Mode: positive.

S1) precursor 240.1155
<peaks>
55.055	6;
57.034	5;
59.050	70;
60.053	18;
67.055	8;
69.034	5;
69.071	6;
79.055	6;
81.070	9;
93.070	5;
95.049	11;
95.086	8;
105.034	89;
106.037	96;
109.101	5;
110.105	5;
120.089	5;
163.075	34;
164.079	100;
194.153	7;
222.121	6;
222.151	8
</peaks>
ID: Small ions: 109.101 C8H13+, 95.086 C7H11+, 81.070 C6H9+, 79.055 C6H7+, 69.071 C5H9+, 67.055 C5H7+, 59.050 C3H7O+, 57.034 C3H5O+, 55.055 C4H7+. tR 4.9 min.

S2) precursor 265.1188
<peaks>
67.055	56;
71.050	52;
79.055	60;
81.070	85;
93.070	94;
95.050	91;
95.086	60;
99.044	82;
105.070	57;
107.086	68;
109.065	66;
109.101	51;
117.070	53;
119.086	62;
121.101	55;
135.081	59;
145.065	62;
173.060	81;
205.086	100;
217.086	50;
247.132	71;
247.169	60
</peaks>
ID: [M+H]+ of C13H16N2O4, probably Phenylacetylglutamine, NC(=O)CCC(NC(=O)Cc1ccccc1)C(=O)O. Class: Carboxylic acids and derivatives. This scan alone may not settle the call. Estimated probability 0.73. tR 4.9 min.
Peak formulas, by exact mass: 67.055 C5H7+ loss of C8H10N2O4 | 71.050 C4H7O+ loss of C9H10N2O3 | 79.055 C6H7+ (piece *c1ccccc1) | 81.070 C6H9+ loss of C7H8N2O4 | 93.070 C7H9+ (piece *Cc1ccccc1) | 95.050 C6H7O+ loss of C7H10N2O3 | 95.086 C7H11+ loss of C6H6N2O4 | 99.044 C5H7O2+ loss of C8H10N2O2 | 105.070 C8H9+ loss of C5H8N2O4 | 107.086 C8H11+ loss of C5H6N2O4 | 109.065 C7H9O+ loss of C6H8N2O3 | 109.101 C8H13+ loss of C5H4N2O4 | 117.070 C9H9+ loss of C4H8N2O4 | 119.086 C9H11+ loss of C4H6N2O4 | 135.081 C9H11O+ loss of C4H6N2O3 | 145.065 C10H9O+ loss of C3H8N2O3 | 173.060 C11H9O2+ loss of C2H8N2O2 | 205.086 C12H13O3+ loss of CH4N2O
Chance of each structure for C13H16N2O4 [M+H]+: 0.73 Phenylacetylglutamine, NC(=O)CCC(NC(=O)Cc1ccccc1)C(=O)O | 0.03 2-amino-5-oxo-5-[(2-phenylacetyl)amino]pentanoic acid, NC(CCC(=O)NC(=O)Cc1ccccc1)C(=O)O | 0.24 not listed

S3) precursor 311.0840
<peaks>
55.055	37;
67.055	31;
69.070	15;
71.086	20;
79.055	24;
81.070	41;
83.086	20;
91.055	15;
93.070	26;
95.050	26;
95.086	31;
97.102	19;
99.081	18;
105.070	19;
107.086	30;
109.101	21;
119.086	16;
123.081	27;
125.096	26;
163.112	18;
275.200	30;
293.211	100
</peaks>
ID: Best ion formula, uncertain: C12H15N4O4S+. This scan alone may not settle the call. Estimated probability 0.69. tR 4.9 min.
Peak formulas, by exact mass: 55.055 C4H7+ | 67.055 C5H7+ | 69.070 C5H9+ | 71.086 C5H11+ | 79.055 C6H7+ | 81.070 C6H9+ | 83.086 C6H11+ | 91.055 C7H7+ | 93.070 C7H9+ | 95.050 C6H7O+ | 95.086 C7H11+ | 99.081 C6H11O+ | 105.070 C8H9+ | 107.086 C8H11+ | 109.101 C8H13+ | 119.086 C9H11+ loss of C3H4N4O4S | 123.081 C8H11O+ loss of C4H4N4O3S | 125.096 C8H13O+ loss of C4H2N4O3S

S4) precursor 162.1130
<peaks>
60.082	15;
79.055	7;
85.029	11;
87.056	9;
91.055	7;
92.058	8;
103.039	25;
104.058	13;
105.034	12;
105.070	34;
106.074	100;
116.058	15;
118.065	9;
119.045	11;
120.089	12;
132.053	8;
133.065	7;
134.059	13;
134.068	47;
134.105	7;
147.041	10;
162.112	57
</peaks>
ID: Composition C7H16NO3+; not identified further. This scan alone may not settle the call. tR 4.9 min.

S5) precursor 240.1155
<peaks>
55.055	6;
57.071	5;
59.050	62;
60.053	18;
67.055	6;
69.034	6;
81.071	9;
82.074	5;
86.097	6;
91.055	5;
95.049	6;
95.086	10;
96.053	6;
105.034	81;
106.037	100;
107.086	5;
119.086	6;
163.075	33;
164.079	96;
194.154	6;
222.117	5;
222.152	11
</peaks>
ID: Small ions: 119.086 C9H11+, 95.086 C7H11+, 86.097 C5H12N+, 81.071 C6H9+, 67.055 C5H7+, 59.050 C3H7O+, 57.071 C4H9+, 55.055 C4H7+. tR 4.9 min.

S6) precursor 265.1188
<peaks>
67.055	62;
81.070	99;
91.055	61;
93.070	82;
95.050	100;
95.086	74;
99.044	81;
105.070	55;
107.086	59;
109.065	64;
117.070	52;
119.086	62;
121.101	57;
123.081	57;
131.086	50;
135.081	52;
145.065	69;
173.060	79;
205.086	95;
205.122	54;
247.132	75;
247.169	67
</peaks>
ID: [M+H]+ of C13H16N2O4, probably Phenylacetylglutamine, NC(=O)CCC(NC(=O)Cc1ccccc1)C(=O)O. Class: Carboxylic acids and derivatives. This scan alone may not settle the call. Estimated probability 0.73. tR 4.9 min.
Peak formulas, by exact mass: 67.055 C5H7+ loss of C8H10N2O4 | 81.070 C6H9+ loss of C7H8N2O4 | 91.055 C7H7+ benzyl/tropylium | 93.070 C7H9+ (piece *Cc1ccccc1) | 95.050 C6H7O+ loss of C7H10N2O3 | 95.086 C7H11+ loss of C6H6N2O4 | 99.044 C5H7O2+ loss of C8H10N2O2 | 105.070 C8H9+ loss of C5H8N2O4 | 107.086 C8H11+ loss of C5H6N2O4 | 109.065 C7H9O+ loss of C6H8N2O3 | 117.070 C9H9+ loss of C4H8N2O4 | 119.086 C9H11+ loss of C4H6N2O4 | 123.081 C8H11O+ loss of C5H6N2O3 | 131.086 C10H11+ loss of C3H6N2O4 | 135.081 C9H11O+ loss of C4H6N2O3 | 145.065 C10H9O+ loss of C3H8N2O3 | 173.060 C11H9O2+ loss of C2H8N2O2 | 205.086 C12H13O3+ loss of CH4N2O
Chance of each structure for C13H16N2O4 [M+H]+: 0.73 Phenylacetylglutamine, NC(=O)CCC(NC(=O)Cc1ccccc1)C(=O)O | 0.03 2-amino-5-oxo-5-[(2-phenylacetyl)amino]pentanoic acid, NC(CCC(=O)NC(=O)Cc1ccccc1)C(=O)O | 0.24 not listed

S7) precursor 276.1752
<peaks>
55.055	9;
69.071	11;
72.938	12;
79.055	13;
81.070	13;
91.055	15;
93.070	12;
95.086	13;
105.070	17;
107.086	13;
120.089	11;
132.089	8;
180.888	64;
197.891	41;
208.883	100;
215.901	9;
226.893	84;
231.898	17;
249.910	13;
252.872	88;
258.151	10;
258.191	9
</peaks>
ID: Best ion formula, uncertain: C20H22N+. This scan alone may not settle the call. Some main peaks are unassigned, so the spectrum may be mixed. tR 4.9 min.

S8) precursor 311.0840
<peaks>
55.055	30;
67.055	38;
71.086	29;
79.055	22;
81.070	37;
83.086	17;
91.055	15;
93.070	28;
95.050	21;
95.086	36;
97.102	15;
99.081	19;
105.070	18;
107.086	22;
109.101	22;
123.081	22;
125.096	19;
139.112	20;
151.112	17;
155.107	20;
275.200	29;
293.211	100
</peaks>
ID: Best ion formula, uncertain: C12H15N4O4S+. This scan alone may not settle the call. Estimated probability 0.71. tR 4.9 min.
Peak formulas, by exact mass: 55.055 C4H7+ | 67.055 C5H7+ | 71.086 C5H11+ | 79.055 C6H7+ | 81.070 C6H9+ | 83.086 C6H11+ | 91.055 C7H7+ | 93.070 C7H9+ | 95.050 C6H7O+ | 95.086 C7H11+ | 99.081 C6H11O+ | 105.070 C8H9+ | 107.086 C8H11+ | 109.101 C8H13+ | 123.081 C8H11O+ loss of C4H4N4O3S | 125.096 C8H13O+ loss of C4H2N4O3S | 139.112 C9H15O+ loss of C3N4O3S | 151.112 C10H15O+ loss of C2N4O3S | 155.107 C9H15O2+ loss of C3N4O2S

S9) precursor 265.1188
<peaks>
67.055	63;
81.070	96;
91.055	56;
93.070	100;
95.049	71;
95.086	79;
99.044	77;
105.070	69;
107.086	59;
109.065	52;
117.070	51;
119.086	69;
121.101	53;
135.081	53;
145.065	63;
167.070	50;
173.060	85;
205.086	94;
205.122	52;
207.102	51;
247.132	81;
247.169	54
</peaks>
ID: Best ion formula, uncertain: C13H17N2O4+. Estimated probability 0.60. tR 4.9 min.
Peak formulas, by exact mass: 67.055 C5H7+ loss of C8H10N2O4 | 81.070 C6H9+ loss of C7H8N2O4 | 91.055 C7H7+ loss of C6H10N2O4 | 93.070 C7H9+ loss of C6H8N2O4 | 95.049 C6H7O+ loss of C7H10N2O3 | 95.086 C7H11+ loss of C6H6N2O4 | 99.044 C5H7O2+ loss of C8H10N2O2 | 105.070 C8H9+ loss of C5H8N2O4 | 107.086 C8H11+ loss of C5H6N2O4 | 109.065 C7H9O+ loss of C6H8N2O3 | 117.070 C9H9+ loss of C4H8N2O4 | 119.086 C9H11+ loss of C4H6N2O4 | 135.081 C9H11O+ loss of C4H6N2O3 | 145.065 C10H9O+ loss of C3H8N2O3 | 167.070 C9H11O3+ loss of C4H6N2O | 173.060 C11H9O2+ loss of C2H8N2O2 | 205.086 C12H13O3+ loss of CH4N2O | 207.102 C12H15O3+ loss of CH2N2O

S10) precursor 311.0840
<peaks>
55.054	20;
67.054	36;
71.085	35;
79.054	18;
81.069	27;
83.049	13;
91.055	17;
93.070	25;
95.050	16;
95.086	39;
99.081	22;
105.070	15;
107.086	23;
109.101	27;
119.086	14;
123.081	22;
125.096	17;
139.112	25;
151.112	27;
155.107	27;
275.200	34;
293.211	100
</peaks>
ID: Best ion formula, uncertain: C12H15N4O4S+. This scan alone may not settle the call. Estimated probability 0.69. tR 4.9 min.
Peak formulas, by exact mass: 55.054 C4H7+ | 67.054 C5H7+ | 71.085 C5H11+ | 79.054 C6H7+ | 81.069 C6H9+ | 83.049 C5H7O+ | 91.055 C7H7+ | 93.070 C7H9+ | 95.050 C6H7O+ | 95.086 C7H11+ | 99.081 C6H11O+ | 105.070 C8H9+ | 107.086 C8H11+ | 109.101 C8H13+ | 119.086 C9H11+ loss of C3H4N4O4S | 123.081 C8H11O+ loss of C4H4N4O3S | 125.096 C8H13O+ loss of C4H2N4O3S | 139.112 C9H15O+ loss of C3N4O3S | 151.112 C10H15O+ loss of C2N4O3S | 155.107 C9H15O2+ loss of C3N4O2S

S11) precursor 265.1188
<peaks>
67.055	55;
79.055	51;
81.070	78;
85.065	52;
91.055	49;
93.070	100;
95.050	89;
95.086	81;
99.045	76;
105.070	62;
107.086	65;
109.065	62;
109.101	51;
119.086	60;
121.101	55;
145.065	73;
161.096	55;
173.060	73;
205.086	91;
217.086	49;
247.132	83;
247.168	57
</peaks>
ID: [M+H]+ of C13H16N2O4, probably Phenylacetylglutamine, NC(=O)CCC(NC(=O)Cc1ccccc1)C(=O)O. Class: Carboxylic acids and derivatives. This scan alone may not settle the call. Estimated probability 0.75. tR 4.9 min.
Peak formulas, by exact mass: 67.055 C5H7+ loss of C8H10N2O4 | 79.055 C6H7+ (piece *c1ccccc1) | 81.070 C6H9+ loss of C7H8N2O4 | 85.065 C5H9O+ loss of C8H8N2O3 | 91.055 C7H7+ benzyl/tropylium | 93.070 C7H9+ (piece *Cc1ccccc1) | 95.050 C6H7O+ loss of C7H10N2O3 | 95.086 C7H11+ loss of C6H6N2O4 | 99.045 C5H7O2+ loss of C8H10N2O2 | 105.070 C8H9+ loss of C5H8N2O4 | 107.086 C8H11+ loss of C5H6N2O4 | 109.065 C7H9O+ loss of C6H8N2O3 | 109.101 C8H13+ loss of C5H4N2O4 | 119.086 C9H11+ loss of C4H6N2O4 | 145.065 C10H9O+ loss of C3H8N2O3 | 161.096 C11H13O+ loss of C2H4N2O3 | 173.060 C11H9O2+ loss of C2H8N2O2 | 205.086 C12H13O3+ loss of CH4N2O
Chance of each structure for C13H16N2O4 [M+H]+: 0.75 Phenylacetylglutamine, NC(=O)CCC(NC(=O)Cc1ccccc1)C(=O)O | 0.25 not listed

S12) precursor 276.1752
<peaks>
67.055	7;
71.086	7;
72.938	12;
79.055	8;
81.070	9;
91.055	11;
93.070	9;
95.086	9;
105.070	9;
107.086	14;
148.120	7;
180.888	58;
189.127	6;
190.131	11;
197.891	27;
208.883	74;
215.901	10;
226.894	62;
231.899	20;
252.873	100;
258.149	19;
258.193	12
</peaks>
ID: Best ion formula, uncertain: C20H22N+. This scan alone may not settle the call. Some main peaks are unassigned, so the spectrum may be mixed. tR 4.9 min.

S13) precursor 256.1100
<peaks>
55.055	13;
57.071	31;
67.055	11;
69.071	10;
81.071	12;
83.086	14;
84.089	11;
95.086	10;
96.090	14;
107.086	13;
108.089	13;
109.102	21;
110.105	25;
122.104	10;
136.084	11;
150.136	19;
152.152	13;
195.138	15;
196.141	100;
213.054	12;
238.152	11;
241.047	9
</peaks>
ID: Best ion formula, uncertain: C13H19ClNO2+. tR 4.9 min.

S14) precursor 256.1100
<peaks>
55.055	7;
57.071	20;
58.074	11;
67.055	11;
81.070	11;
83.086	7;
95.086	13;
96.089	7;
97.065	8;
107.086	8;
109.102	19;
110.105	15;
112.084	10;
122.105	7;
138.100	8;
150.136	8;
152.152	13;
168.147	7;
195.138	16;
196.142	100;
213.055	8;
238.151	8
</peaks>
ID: Best ion formula, uncertain: C13H19ClNO2+. Some main peaks are unassigned, so the spectrum may be mixed. tR 4.9 min.

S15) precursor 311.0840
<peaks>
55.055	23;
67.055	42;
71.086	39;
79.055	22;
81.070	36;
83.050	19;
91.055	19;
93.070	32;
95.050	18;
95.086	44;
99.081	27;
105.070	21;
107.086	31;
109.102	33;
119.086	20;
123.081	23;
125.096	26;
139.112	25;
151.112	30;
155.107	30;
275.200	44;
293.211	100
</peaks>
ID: Best ion formula, uncertain: C12H15N4O4S+. This scan alone may not settle the call. Estimated probability 0.63. tR 4.9 min.
Peak formulas, by exact mass: 55.055 C4H7+ | 67.055 C5H7+ | 71.086 C5H11+ | 79.055 C6H7+ | 81.070 C6H9+ | 83.050 C5H7O+ | 91.055 C7H7+ | 93.070 C7H9+ | 95.050 C6H7O+ | 95.086 C7H11+ | 99.081 C6H11O+ | 105.070 C8H9+ | 107.086 C8H11+ | 109.102 C8H13+ | 119.086 C9H11+ loss of C3H4N4O4S | 123.081 C8H11O+ loss of C4H4N4O3S | 125.096 C8H13O+ loss of C4H2N4O3S | 139.112 C9H15O+ loss of C3N4O3S | 151.112 C10H15O+ loss of C2N4O3S | 155.107 C9H15O2+ loss of C3N4O2S
Chance of each structure for C12H14N4O4S [M+H]+: 0.24 Sulfadimethoxine, COc1cc(NS(=O)(=O)c2ccc(N)cc2)nc(OC)n1 | 0.05 Sulfadoxine, COc1ncnc(NS(=O)(=O)c2ccc(N)cc2)c1OC | 0.71 not listed

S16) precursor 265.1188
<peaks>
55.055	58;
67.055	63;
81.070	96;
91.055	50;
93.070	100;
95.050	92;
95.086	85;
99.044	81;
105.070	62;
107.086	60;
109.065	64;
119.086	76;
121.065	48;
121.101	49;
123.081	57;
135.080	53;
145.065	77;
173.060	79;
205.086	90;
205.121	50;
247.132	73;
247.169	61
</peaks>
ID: [M+H]+ of C13H16N2O4, probably Phenylacetylglutamine, NC(=O)CCC(NC(=O)Cc1ccccc1)C(=O)O. Class: Carboxylic acids and derivatives. This scan alone may not settle the call. Estimated probability 0.75. tR 4.9 min.
Peak formulas, by exact mass: 55.055 C4H7+ | 67.055 C5H7+ loss of C8H10N2O4 | 81.070 C6H9+ loss of C7H8N2O4 | 91.055 C7H7+ benzyl/tropylium | 93.070 C7H9+ (piece *Cc1ccccc1) | 95.050 C6H7O+ loss of C7H10N2O3 | 95.086 C7H11+ loss of C6H6N2O4 | 99.044 C5H7O2+ loss of C8H10N2O2 | 105.070 C8H9+ loss of C5H8N2O4 | 107.086 C8H11+ loss of C5H6N2O4 | 109.065 C7H9O+ loss of C6H8N2O3 | 119.086 C9H11+ loss of C4H6N2O4 | 121.065 C8H9O+ (piece *C(=O)Cc1ccccc1) | 123.081 C8H11O+ loss of C5H6N2O3 | 135.080 C9H11O+ loss of C4H6N2O3 | 145.065 C10H9O+ loss of C3H8N2O3 | 173.060 C11H9O2+ loss of C2H8N2O2 | 205.086 C12H13O3+ loss of CH4N2O
Chance of each structure for C13H16N2O4 [M+H]+: 0.75 Phenylacetylglutamine, NC(=O)CCC(NC(=O)Cc1ccccc1)C(=O)O | 0.25 not listed

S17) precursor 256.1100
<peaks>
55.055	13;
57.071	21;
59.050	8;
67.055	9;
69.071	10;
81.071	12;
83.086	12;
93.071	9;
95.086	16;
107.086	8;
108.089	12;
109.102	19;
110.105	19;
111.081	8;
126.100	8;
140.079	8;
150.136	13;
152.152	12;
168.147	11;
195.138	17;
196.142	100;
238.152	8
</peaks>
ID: Best ion formula, uncertain: C13H19ClNO2+. Some main peaks are unassigned, so the spectrum may be mixed. tR 4.9 min.

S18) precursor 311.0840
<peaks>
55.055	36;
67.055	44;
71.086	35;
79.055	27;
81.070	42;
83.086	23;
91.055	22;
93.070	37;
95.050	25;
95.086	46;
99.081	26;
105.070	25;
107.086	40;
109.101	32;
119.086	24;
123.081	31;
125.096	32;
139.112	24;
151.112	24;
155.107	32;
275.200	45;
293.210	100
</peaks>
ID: Best ion formula, uncertain: C12H15N4O4S+. This scan alone may not settle the call. Estimated probability 0.64. tR 4.9 min.
Peak formulas, by exact mass: 55.055 C4H7+ | 67.055 C5H7+ | 71.086 C5H11+ | 79.055 C6H7+ | 81.070 C6H9+ | 83.086 C6H11+ | 91.055 C7H7+ | 93.070 C7H9+ | 95.050 C6H7O+ | 95.086 C7H11+ | 99.081 C6H11O+ | 105.070 C8H9+ | 107.086 C8H11+ | 109.101 C8H13+ | 119.086 C9H11+ loss of C3H4N4O4S | 123.081 C8H11O+ loss of C4H4N4O3S | 125.096 C8H13O+ loss of C4H2N4O3S | 139.112 C9H15O+ loss of C3N4O3S | 151.112 C10H15O+ loss of C2N4O3S | 155.107 C9H15O2+ loss of C3N4O2S

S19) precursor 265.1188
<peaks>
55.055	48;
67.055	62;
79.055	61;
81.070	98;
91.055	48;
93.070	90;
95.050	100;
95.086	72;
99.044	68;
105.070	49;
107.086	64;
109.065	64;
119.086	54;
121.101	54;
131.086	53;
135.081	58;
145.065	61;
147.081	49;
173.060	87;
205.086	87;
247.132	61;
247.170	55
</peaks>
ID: [M+H]+ of C13H16N2O4, probably Phenylacetylglutamine, NC(=O)CCC(NC(=O)Cc1ccccc1)C(=O)O. Class: Carboxylic acids and derivatives. This scan alone may not settle the call. Estimated probability 0.73. tR 5.0 min.
Peak formulas, by exact mass: 55.055 C4H7+ | 67.055 C5H7+ loss of C8H10N2O4 | 79.055 C6H7+ (piece *c1ccccc1) | 81.070 C6H9+ loss of C7H8N2O4 | 91.055 C7H7+ benzyl/tropylium | 93.070 C7H9+ (piece *Cc1ccccc1) | 95.050 C6H7O+ loss of C7H10N2O3 | 95.086 C7H11+ loss of C6H6N2O4 | 99.044 C5H7O2+ loss of C8H10N2O2 | 105.070 C8H9+ loss of C5H8N2O4 | 107.086 C8H11+ loss of C5H6N2O4 | 109.065 C7H9O+ loss of C6H8N2O3 | 119.086 C9H11+ loss of C4H6N2O4 | 131.086 C10H11+ loss of C3H6N2O4 | 135.081 C9H11O+ loss of C4H6N2O3 | 145.065 C10H9O+ loss of C3H8N2O3 | 147.081 C10H11O+ loss of C3H6N2O3 | 173.060 C11H9O2+ loss of C2H8N2O2 | 205.086 C12H13O3+ loss of CH4N2O
Chance of each structure for C13H16N2O4 [M+H]+: 0.73 Phenylacetylglutamine, NC(=O)CCC(NC(=O)Cc1ccccc1)C(=O)O | 0.27 not listed

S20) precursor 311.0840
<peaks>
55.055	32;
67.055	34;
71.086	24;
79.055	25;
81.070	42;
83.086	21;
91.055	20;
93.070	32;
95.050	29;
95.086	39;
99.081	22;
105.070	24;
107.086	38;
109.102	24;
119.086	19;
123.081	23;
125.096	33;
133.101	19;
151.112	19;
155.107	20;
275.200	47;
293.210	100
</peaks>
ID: Best ion formula, uncertain: C12H15N4O4S+. This scan alone may not settle the call. Estimated probability 0.59. tR 5.0 min.
Peak formulas, by exact mass: 55.055 C4H7+ | 67.055 C5H7+ | 71.086 C5H11+ | 79.055 C6H7+ | 81.070 C6H9+ | 83.086 C6H11+ | 91.055 C7H7+ | 93.070 C7H9+ | 95.050 C6H7O+ | 95.086 C7H11+ | 99.081 C6H11O+ | 105.070 C8H9+ | 107.086 C8H11+ | 109.102 C8H13+ | 119.086 C9H11+ loss of C3H4N4O4S | 123.081 C8H11O+ loss of C4H4N4O3S | 125.096 C8H13O+ loss of C4H2N4O3S | 133.101 C10H13+ loss of C2H2N4O4S | 151.112 C10H15O+ loss of C2N4O3S | 155.107 C9H15O2+ loss of C3N4O2S
Chance of each structure for C12H14N4O4S [M+H]+: 0.24 Sulfadimethoxine, COc1cc(NS(=O)(=O)c2ccc(N)cc2)nc(OC)n1 | 0.05 Sulfadoxine, COc1ncnc(NS(=O)(=O)c2ccc(N)cc2)c1OC | 0.71 not listed

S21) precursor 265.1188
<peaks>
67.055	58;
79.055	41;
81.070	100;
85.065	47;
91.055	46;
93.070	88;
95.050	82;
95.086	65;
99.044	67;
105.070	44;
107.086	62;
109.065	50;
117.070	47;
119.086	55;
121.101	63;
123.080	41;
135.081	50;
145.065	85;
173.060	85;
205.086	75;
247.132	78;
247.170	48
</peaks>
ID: Best ion formula, uncertain: C13H17N2O4+. Estimated probability 0.60. tR 5.0 min.
Peak formulas, by exact mass: 67.055 C5H7+ loss of C8H10N2O4 | 79.055 C6H7+ loss of C7H10N2O4 | 81.070 C6H9+ loss of C7H8N2O4 | 85.065 C5H9O+ loss of C8H8N2O3 | 91.055 C7H7+ loss of C6H10N2O4 | 93.070 C7H9+ loss of C6H8N2O4 | 95.050 C6H7O+ loss of C7H10N2O3 | 95.086 C7H11+ loss of C6H6N2O4 | 99.044 C5H7O2+ loss of C8H10N2O2 | 105.070 C8H9+ loss of C5H8N2O4 | 107.086 C8H11+ loss of C5H6N2O4 | 109.065 C7H9O+ loss of C6H8N2O3 | 117.070 C9H9+ loss of C4H8N2O4 | 119.086 C9H11+ loss of C4H6N2O4 | 123.080 C8H11O+ loss of C5H6N2O3 | 135.081 C9H11O+ loss of C4H6N2O3 | 145.065 C10H9O+ loss of C3H8N2O3 | 173.060 C11H9O2+ loss of C2H8N2O2 | 205.086 C12H13O3+ loss of CH4N2O

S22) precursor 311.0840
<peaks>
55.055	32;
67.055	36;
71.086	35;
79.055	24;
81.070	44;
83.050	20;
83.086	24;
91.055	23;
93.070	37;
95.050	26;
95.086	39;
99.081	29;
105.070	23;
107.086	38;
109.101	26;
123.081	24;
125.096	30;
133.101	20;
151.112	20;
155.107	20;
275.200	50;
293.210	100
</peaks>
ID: Best ion formula, uncertain: C12H15N4O4S+. This scan alone may not settle the call. Estimated probability 0.50. tR 5.0 min.
Peak formulas, by exact mass: 55.055 C4H7+ | 67.055 C5H7+ | 71.086 C5H11+ | 79.055 C6H7+ | 81.070 C6H9+ | 83.050 C5H7O+ | 83.086 C6H11+ | 91.055 C7H7+ | 93.070 C7H9+ | 95.050 C6H7O+ | 95.086 C7H11+ | 99.081 C6H11O+ | 105.070 C8H9+ | 107.086 C8H11+ | 109.101 C8H13+ | 123.081 C8H11O+ loss of C4H4N4O3S | 125.096 C8H13O+ loss of C4H2N4O3S | 133.101 C10H13+ loss of C2H2N4O4S | 151.112 C10H15O+ loss of C2N4O3S | 155.107 C9H15O2+ loss of C3N4O2S
Chance of each structure for C12H14N4O4S [M+H]+: 0.20 Sulfadimethoxine, COc1cc(NS(=O)(=O)c2ccc(N)cc2)nc(OC)n1 | 0.04 Sulfadoxine, COc1ncnc(NS(=O)(=O)c2ccc(N)cc2)c1OC | 0.76 not listed

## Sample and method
Source given for the study: chemicals
Mass spectrometer: Q Exactive Plus
Material: hydroxybupropion
Dose: 0.005 uM
Time: 10080 min
Setting: Metal surface
Data set: Swabbing Project Massive Documents data
MassIVE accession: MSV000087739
